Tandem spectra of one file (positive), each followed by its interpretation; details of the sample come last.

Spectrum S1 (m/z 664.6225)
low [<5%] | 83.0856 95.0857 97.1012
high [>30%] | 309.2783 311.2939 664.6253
Ion C42H82NO4+, likely [M]+ of C42H82NO4; structure open. This scan alone may not settle the call. (p = 0.87). It comes off at 7.5 min.
Candidates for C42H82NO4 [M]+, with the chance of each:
  CCCCCCCCC=CCCCCCCCC(=O)OCC[N+](C)(C)CCOC(=O)CCCCCCCCCCCCCCCCC (in silico), p=0.17
  other, p=0.83
Peak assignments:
  83.0856 = C6H11+
  95.0857 = C7H11+
  97.1012 = C7H13+
  309.2783 = C20H37O2+
  311.2939 = C20H39O2+
  664.6253 = precursor

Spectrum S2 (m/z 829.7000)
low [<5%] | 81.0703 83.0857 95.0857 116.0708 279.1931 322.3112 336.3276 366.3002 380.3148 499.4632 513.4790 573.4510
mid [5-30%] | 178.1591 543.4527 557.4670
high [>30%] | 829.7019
Fragments with one fitting formula: 116.0708 C5H10NO2+, 83.0857 C6H11+. It comes off at 7.6 min.

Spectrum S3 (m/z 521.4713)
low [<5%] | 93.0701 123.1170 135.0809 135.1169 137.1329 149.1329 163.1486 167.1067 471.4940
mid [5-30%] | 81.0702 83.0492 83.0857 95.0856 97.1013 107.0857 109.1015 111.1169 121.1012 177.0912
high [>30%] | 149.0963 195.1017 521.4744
Fragments with one fitting formula: 111.1169 C8H15+, 97.1013 C7H13+, 83.0857 C6H11+. Candidate ion formulas, none certain: C32H61N2O3+ 0.22. It comes off at 7.6 min.

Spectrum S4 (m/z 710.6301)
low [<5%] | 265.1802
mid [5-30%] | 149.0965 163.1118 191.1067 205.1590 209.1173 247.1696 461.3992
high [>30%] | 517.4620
Ion formula probably C43H84NO6+. This scan alone may not settle the call. Much of the strong signal is not assigned to this ion. It comes off at 7.6 min.

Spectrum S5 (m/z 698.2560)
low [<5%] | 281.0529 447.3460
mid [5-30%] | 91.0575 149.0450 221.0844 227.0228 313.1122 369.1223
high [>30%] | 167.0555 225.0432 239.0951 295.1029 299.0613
Reads as siloxane background ion. (p = 0.95). It comes off at 7.6 min.

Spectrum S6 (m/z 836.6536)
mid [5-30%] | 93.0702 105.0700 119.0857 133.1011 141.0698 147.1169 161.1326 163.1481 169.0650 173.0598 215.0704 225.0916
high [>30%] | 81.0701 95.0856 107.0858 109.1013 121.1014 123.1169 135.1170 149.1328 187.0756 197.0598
No annotation. It comes off at 7.6 min.

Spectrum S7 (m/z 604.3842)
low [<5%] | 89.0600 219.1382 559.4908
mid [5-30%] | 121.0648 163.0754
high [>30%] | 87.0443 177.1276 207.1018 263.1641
[M+NH4]+ of C34H50O8, probably Cc1cc(CCC(=O)OCCOCCOCCOC(=O)CCc2cc(C)c(O)c(C(C)(C)C)c2)cc(C(C)(C)C)c1O. Likely class: Benzene and substituted derivatives. (p = 0.84). It comes off at 7.7 min.
Candidates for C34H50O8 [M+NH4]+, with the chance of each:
  Cc1cc(CCC(=O)OCCOCCOCCOC(=O)CCc2cc(C)c(O)c(C(C)(C)C)c2)cc(C(C)(C)C)c1O, p=0.84
  other, p=0.16
Peak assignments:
  87.0443 = C4H7O2+
  121.0648 = C8H9O+
  163.0754 = C10H11O2+
  177.1276 = C12H17O+ (*Cc1cc(C)c(O)c(C(C)(C)C)c1)
  207.1018 = C12H15O3+
  219.1382 = C14H19O2+ (*C(=O)CCc1cc(C)c(O)c(C(C)(C)C)c1)
  263.1641 = C16H23O3+ (*CCOC(=O)CCc1cc(C)c(O)c(C(C)(C)C)c1)

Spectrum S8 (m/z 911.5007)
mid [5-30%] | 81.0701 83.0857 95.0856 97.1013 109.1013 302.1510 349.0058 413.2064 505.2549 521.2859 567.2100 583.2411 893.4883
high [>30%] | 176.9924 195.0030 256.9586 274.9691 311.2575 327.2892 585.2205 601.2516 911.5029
Mass differences fit H2O to 893.4883. Fragments with one fitting formula: 97.1013 C7H13+, 83.0857 C6H11+. It comes off at 7.7 min.

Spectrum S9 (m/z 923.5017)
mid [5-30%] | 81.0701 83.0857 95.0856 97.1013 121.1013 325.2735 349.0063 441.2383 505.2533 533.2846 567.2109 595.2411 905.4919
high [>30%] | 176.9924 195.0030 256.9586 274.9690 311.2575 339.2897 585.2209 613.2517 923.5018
Ion C43H82NaO15P2+, likely [M+Na]+ of C43H82O15P2; structure open. Likely class: Glycerophospholipids. This ion alone may not settle the call. (p = 0.78). It comes off at 7.7 min.
Peak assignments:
  81.0701 = C6H9+
  83.0857 = C6H11+
  95.0856 = C7H11+
  97.1013 = C7H13+
  121.1013 = C9H13+
  176.9924 = C3H7NaO5P+
  195.0030 = C3H9NaO6P+
  905.4919 = C43H80NaO14P2+
  923.5018 = precursor

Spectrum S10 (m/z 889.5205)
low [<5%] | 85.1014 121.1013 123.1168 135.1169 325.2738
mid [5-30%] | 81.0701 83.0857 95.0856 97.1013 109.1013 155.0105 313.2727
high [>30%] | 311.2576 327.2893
Fragments with one fitting formula: 97.1013 C7H13+, 83.0857 C6H11+. It comes off at 7.7 min.

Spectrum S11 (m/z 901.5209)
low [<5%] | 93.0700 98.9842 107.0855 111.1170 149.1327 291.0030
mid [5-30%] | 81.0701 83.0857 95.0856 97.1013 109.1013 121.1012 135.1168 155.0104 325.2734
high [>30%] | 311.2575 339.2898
Ion formula probably C43H83O15P2+. Likely class: Glycerophospholipids. (p = 0.83). It comes off at 7.7 min.
Peak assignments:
  81.0701 = C6H9+
  83.0857 = C6H11+
  93.0700 = C7H9+
  95.0856 = C7H11+
  97.1013 = C7H13+
  107.0855 = C8H11+
  109.1013 = C8H13+
  121.1012 = C9H13+
  135.1168 = C10H15+
  155.0104 = C3H8O5P+
  311.2575 = C19H35O3+
  325.2734 = C20H37O3+
  339.2898 = C21H39O3+

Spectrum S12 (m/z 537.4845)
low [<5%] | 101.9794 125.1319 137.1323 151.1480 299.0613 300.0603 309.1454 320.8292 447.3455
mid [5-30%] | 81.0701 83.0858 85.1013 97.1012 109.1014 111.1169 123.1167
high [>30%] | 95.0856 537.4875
Fragments with one fitting formula: 125.1319 C9H17+, 111.1169 C8H15+, 97.1012 C7H13+, 85.1013 C6H13+, 83.0858 C6H11+. Candidate ion formulas, none certain: C34H65O4+ 0.20. It comes off at 7.8 min.

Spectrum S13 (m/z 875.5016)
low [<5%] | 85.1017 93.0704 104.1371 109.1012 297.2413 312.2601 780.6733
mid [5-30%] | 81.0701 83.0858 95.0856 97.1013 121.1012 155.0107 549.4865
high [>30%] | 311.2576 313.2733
[M+H]+ of C41H80O15P2; a weak lead is CCCCCCC=CCCCCCCCC(=O)OC(COC(=O)CCCCCCCCCCCCCCC)COP(=O)(O)OCC(O)COP(=O)(O)OCC(O)CO or something close to it. Likely class: Glycerophospholipids. (p = 0.50). It comes off at 7.8 min.
Candidates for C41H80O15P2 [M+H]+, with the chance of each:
  CCCCCCC=CCCCCCCCC(=O)OCC(O)COP(=O)(O)OCC(O)COP(=O)(O)OCC(O)COC(=O)CCCCCCCCCCCCCCC, p=0.21
  CCCCCCC=CCCCCCCCC(=O)OC(COC(=O)CCCCCCCCCCCCCCC)COP(=O)(O)OCC(O)COP(=O)(O)OCC(O)CO, p=0.13
  other, p=0.66
Peak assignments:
  81.0701 = C6H9+
  83.0858 = C6H11+
  95.0856 = C7H11+
  97.1013 = C7H13+
  109.1012 = C8H13+
  121.1012 = C9H13+
  155.0107 = C3H8O5P+
  311.2576 = C19H35O3+
  313.2733 = C19H37O3+

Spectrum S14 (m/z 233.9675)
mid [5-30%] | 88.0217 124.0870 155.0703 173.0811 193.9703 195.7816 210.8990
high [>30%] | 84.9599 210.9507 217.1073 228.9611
Reads as inorganic or metal-containing ion. (p = 0.80). It comes off at 7.9 min.

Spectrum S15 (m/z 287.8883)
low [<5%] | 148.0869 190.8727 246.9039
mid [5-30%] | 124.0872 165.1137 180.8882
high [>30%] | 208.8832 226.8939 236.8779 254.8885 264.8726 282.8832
Reads as inorganic or metal-containing ion. (p = 0.80). It comes off at 7.9 min.

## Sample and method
MS platform: Q-Exactive
Study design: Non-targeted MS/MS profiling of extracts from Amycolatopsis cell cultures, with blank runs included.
Run type: blank
Method: Q-Exactive LC-MS/MS
Project: Amycolatopsis Extracts
